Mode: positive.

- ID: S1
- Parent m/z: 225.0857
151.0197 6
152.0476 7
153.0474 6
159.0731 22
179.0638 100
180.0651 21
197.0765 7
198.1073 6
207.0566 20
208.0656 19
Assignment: Ion formula probably C13H10N3O+. What was isolated is the M+1 isotope of that ion. RT 3.4 min.

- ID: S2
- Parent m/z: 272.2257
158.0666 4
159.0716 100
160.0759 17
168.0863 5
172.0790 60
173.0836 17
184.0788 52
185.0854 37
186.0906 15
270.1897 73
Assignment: Ion formula probably C15H30NO3+. This scan alone may not settle the call. Much of the strong signal is not assigned to this ion. RT 4.6 min.

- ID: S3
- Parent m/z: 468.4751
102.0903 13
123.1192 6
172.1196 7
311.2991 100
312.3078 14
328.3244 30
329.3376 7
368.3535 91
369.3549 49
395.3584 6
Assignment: Ion formula probably C30H62NO2+. Much of the strong signal is not assigned to this ion. RT 6.4 min.

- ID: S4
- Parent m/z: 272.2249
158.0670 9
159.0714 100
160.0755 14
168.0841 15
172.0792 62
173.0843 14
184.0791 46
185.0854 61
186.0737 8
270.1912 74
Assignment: Ion formula probably C15H30NO3+. This scan alone may not settle the call. RT 4.6 min.

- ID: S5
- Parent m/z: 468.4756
84.0843 9
102.0942 9
278.2610 5
311.2971 52 C20H39O2+ (loss of C10H23N)
312.2994 10
313.3042 7
328.3125 14
368.3541 100 C23H46NO2+ (loss of C7H16)
369.3578 26
465.3018 5
Assignment: Ion formula probably C30H62NO2+. Estimated probability 0.67. RT 6.3 min.

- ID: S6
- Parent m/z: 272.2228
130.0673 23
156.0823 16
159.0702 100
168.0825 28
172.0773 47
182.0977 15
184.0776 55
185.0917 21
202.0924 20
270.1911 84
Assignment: Ion formula probably C15H30NO3+. This scan alone may not settle the call. Much of the strong signal is not assigned to this ion. RT 4.7 min.

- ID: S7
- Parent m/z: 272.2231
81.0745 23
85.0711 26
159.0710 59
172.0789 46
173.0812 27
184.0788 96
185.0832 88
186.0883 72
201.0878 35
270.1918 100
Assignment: Ion formula probably C15H30NO3+. This scan alone may not settle the call. Much of the strong signal is not assigned to this ion. RT 4.8 min.

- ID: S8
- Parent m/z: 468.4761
295.3703 6
311.3004 66
312.3048 10
328.3219 8 C20H42NO2+ (loss of C10H20)
339.0882 6
368.3557 100 C23H46NO2+ (loss of C7H16)
369.3553 20
370.3545 6
412.3913 5
466.3075 5
Assignment: Ion formula probably C30H62NO2+. Estimated probability 0.67. RT 6.5 min.

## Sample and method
Species: Pseudomonas aeruginosa
MS platform: microTOF LC
Strain: PA14
Extract: ethyl acetate/methanol
Genotype: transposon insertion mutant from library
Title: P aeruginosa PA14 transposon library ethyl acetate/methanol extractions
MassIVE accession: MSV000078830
